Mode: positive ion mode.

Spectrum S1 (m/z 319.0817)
mz:84.958 ab:30, mz:162.976 ab:14, mz:180.981 ab:31, mz:187.034 ab:14, mz:198.994 ab:14, mz:260.031 ab:12, mz:271.023 ab:43, mz:272.026 ab:8, mz:275.052 ab:44 = C14H11O6+ (C2H4O lost), mz:288.025 ab:7, mz:289.034 ab:32 = C14H9O7+ (C2H6 lost), mz:303.046 ab:19, mz:304.061 ab:24, mz:319.082 ab:100 = precursor
-> Ion formula probably C16H15O7+. Estimated probability 0.55. Eluted at 140 s.
Structure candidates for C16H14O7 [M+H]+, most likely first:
- 1,6-dihydroxy-3,4,8-trimethoxyxanthen-9-one, COc1cc(O)c2c(=O)c3c(OC)cc(O)cc3oc2c1OC: 0.21
- Angustin A, COc1cc2oc3c(OC)ccc(O)c3c(=O)c2c(O)c1OC: 0.07
- 1,8-Dihydroxy-3,4,7-trimethoxyxanthone, COc1cc(O)c2c(=O)c3c(O)c(OC)ccc3oc2c1OC: 0.04
- none of these: 0.68

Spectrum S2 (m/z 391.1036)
mz:85.027 ab:5 = C4H5O2+, mz:127.038 ab:3, mz:131.048 ab:2, mz:151.041 ab:2, mz:155.049 ab:17 = C11H7O+, mz:156.055 ab:3, mz:173.058 ab:4, mz:183.044 ab:10 = C12H7O2+, mz:187.036 ab:13, mz:201.054 ab:5 = C12H9O3+, mz:211.040 ab:8 = C13H7O3+, mz:213.053 ab:3, mz:229.048 ab:100 = C13H9O4+, mz:230.053 ab:10
-> C19H19O9+; most likely C19H18O9 as [M+H]+. No structure assigned. Estimated probability 0.80. Eluted at 142 s.

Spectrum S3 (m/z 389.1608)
mz:115.053 ab:12 = C9H7+, mz:117.068 ab:11 = C9H9+, mz:131.049 ab:8 = C9H7O+, mz:137.060 ab:63 = C8H9O2+, mz:145.063 ab:20 = C10H9O+, mz:151.040 ab:100 = C8H7O3+, mz:152.048 ab:9, mz:153.056 ab:19 = C8H9O3+, mz:160.053 ab:12, mz:161.060 ab:9 = C10H9O2+, mz:175.074 ab:68 = C11H11O2+, mz:179.075 ab:17, mz:195.070 ab:8, mz:229.048 ab:12 = C13H9O4+
-> Ion formula probably C21H25O7+. Estimated probability 0.55. Eluted at 150 s.

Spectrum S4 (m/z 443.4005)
mz:91.054 ab:8 = C7H7+, mz:107.045 ab:6, mz:107.085 ab:13 = C8H11+, mz:114.090 ab:63 = C6H12NO+, mz:135.114 ab:15, mz:175.148 ab:8 = C13H19+, mz:177.163 ab:6 = C13H21+, mz:179.034 ab:7, mz:189.160 ab:7, mz:191.180 ab:10 = C14H23+, mz:285.254 ab:13, mz:398.339 ab:26 = C27H44NO+ (C2H7N lost), mz:399.345 ab:7, mz:443.398 ab:100 = precursor
-> Ion formula probably C29H51N2O+. Estimated probability 0.59. Eluted at 190 s.
Structure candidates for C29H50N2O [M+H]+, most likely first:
- Pachysamine B, CC(C)=CC(=O)N(C)C1CCC2(C)C(CCC3C2CCC2(C)C3CCC2C(C)N(C)C)C1: 0.39
- none of these: 0.61

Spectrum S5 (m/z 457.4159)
mz:95.088 ab:18, mz:107.087 ab:17 = C8H11+, mz:111.079 ab:11 = C7H11O+, mz:121.096 ab:8, mz:128.105 ab:64 = C7H14NO+, mz:135.116 ab:24 = C10H15+, mz:149.133 ab:21 = C11H17+, mz:177.164 ab:14 = C13H21+, mz:191.178 ab:9 = C14H23+, mz:285.249 ab:16, mz:286.206 ab:8, mz:412.358 ab:54 = C28H46NO+ (C2H7N lost), mz:413.353 ab:12 = C27H45N2O+ (C3H8 lost), mz:457.416 ab:100 = precursor
-> Ion formula probably C30H53N2O+. Estimated probability 0.55. Eluted at 200 s.
Structure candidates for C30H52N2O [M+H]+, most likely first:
- CC(=CC(=O)NC1CCC2(C)C(CCC3C2CCC2(C)C3CCC2C(C)N(C)C)C1)C(C)C: 0.19
- none of these: 0.81

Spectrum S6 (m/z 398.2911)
mz:95.076 ab:12, mz:97.102 ab:11 = C7H13+, mz:105.068 ab:36 = C8H9+, mz:107.087 ab:12 = C8H11+, mz:109.100 ab:12 = C8H13+, mz:119.085 ab:55 = C9H11+, mz:121.100 ab:11 = C9H13+, mz:133.100 ab:12 = C10H13+, mz:147.119 ab:14, mz:159.114 ab:22, mz:161.130 ab:19, mz:285.220 ab:15 = C20H29O+, mz:303.232 ab:100 = C20H31O2+ (C2H9NO3 lost), mz:304.234 ab:20
-> C22H40NO5+; most likely C22H36O5 as [M+NH4]+. No structure assigned. Estimated probability 0.75. Eluted at 205 s.

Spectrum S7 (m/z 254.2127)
mz:79.054 ab:11 = C6H7+, mz:81.070 ab:13 = C6H9+, mz:93.071 ab:36 = C7H9+, mz:95.010 ab:10, mz:95.088 ab:18, mz:107.086 ab:27 = C8H11+, mz:110.106 ab:14, mz:116.007 ab:8, mz:121.099 ab:20 = C9H13+, mz:125.096 ab:11 = C8H13O+, mz:133.105 ab:9, mz:135.118 ab:100 = C10H15+, mz:146.008 ab:13, mz:219.174 ab:28 = C15H23O+ (H2O + NH3 lost)
-> Ion formula probably C15H28NO2+. Estimated probability 0.57. Eluted at 211 s.
Structure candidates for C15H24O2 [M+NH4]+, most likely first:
- C=C(C)C1CCC(C)=C1CC(C)COC(C)=O: 0.14
- C=C(C)C1CC=C(C)C(OC(=O)CC(C)C)C1: 0.03
- none of these: 0.83

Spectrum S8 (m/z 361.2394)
mz:79.055 ab:40 = C6H7+, mz:81.070 ab:59 = C6H9+, mz:91.053 ab:25 = C7H7+, mz:105.070 ab:67 = C8H9+, mz:107.085 ab:33 = C8H11+, mz:119.086 ab:63 = C9H11+, mz:121.100 ab:44 = C9H13+, mz:133.103 ab:36 = C10H13+, mz:137.060 ab:100 = C8H9O2+, mz:145.103 ab:43, mz:149.098 ab:24 = C10H13O+, mz:167.089 ab:22, mz:175.074 ab:30 = C11H11O2+, mz:203.104 ab:30
-> Ion formula probably C22H33O4+. Estimated probability 0.55. Eluted at 212 s.

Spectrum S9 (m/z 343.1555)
mz:103.051 ab:3, mz:131.049 ab:7 = C9H7O+, mz:137.018 ab:2, mz:140.010 ab:4, mz:149.131 ab:3, mz:153.026 ab:3, mz:168.004 ab:12, mz:169.007 ab:3, mz:183.027 ab:100 = C8H7O5+, mz:184.031 ab:7, mz:186.014 ab:7, mz:239.089 ab:18 = C12H15O5+, mz:287.090 ab:5 = C16H15O5+ (C4H8 lost), mz:343.152 ab:14 = precursor
-> Ion formula probably C20H23O5+. Estimated probability 0.73. Eluted at 239 s.

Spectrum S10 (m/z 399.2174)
mz:81.069 ab:4 = C6H9+, mz:107.050 ab:11 = C7H7O+, mz:137.131 ab:13 = C10H17+, mz:147.043 ab:8 = C9H7O2+, mz:171.044 ab:8 = C11H7O2+, mz:205.122 ab:5 = C13H17O2+, mz:229.083 ab:5, mz:257.111 ab:5, mz:265.122 ab:4 = C18H17O2+, mz:311.127 ab:10 = C19H19O4+ (C5H12O lost), mz:339.194 ab:13 = C22H27O3+ (C2H4O2 lost), mz:349.181 ab:8 = C23H25O3+ (CH6O2 lost), mz:367.189 ab:100 = C23H27O4+ (CH4O lost), mz:368.192 ab:22
-> Ion formula probably C24H31O5+. This scan alone may not settle the call. Estimated probability 0.67. Eluted at 241 s.

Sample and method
Instrument: Maxis II HD Bruker q-TOF
Run type: standard
Material: 4-(2-hydroxy-3-methylbut-3-enoxy)-9-methoxyfuro[3,2-g]chromen-7-one
Dataset: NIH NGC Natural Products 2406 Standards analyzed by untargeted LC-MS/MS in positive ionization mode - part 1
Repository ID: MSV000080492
